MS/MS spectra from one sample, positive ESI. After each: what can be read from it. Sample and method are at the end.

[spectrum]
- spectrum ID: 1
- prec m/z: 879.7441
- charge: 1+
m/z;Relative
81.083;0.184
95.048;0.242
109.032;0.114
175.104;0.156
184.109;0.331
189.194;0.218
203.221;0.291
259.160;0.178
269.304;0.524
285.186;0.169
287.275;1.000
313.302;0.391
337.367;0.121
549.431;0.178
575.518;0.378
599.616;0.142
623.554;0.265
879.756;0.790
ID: Ion formula probably C57H99O6+. It comes off at 40.4 min.

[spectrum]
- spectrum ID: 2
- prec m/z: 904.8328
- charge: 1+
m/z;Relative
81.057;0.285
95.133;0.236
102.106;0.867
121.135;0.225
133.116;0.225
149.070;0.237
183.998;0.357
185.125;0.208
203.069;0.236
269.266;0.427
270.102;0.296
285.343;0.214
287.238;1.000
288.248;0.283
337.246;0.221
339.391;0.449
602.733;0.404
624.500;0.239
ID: Ion formula probably C57H110NO6+. Some main peaks are unassigned, so the spectrum may be mixed. It comes off at 40.4 min.

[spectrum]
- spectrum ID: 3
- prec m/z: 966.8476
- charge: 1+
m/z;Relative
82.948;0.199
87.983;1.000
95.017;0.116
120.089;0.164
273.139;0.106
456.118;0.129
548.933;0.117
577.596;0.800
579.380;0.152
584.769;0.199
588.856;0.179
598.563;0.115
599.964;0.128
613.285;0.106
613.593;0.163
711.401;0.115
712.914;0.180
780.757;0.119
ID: Ion formula probably C62H112NO6+. Some main peaks are unassigned, so the spectrum may be mixed. It comes off at 40.4 min.

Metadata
Organism or sample type: Homo sapiens
Instrument: Orbitrap Eclipse
Preparation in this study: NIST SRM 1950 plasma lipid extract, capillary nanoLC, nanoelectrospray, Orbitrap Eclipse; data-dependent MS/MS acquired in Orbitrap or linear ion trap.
Method: MS/MS in quadrupole linear ion trap
Material: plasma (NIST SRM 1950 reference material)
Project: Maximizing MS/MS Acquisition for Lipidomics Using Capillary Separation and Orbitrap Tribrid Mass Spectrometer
Tags: lipidomics, nanoLC, tribrid instrument
MassIVE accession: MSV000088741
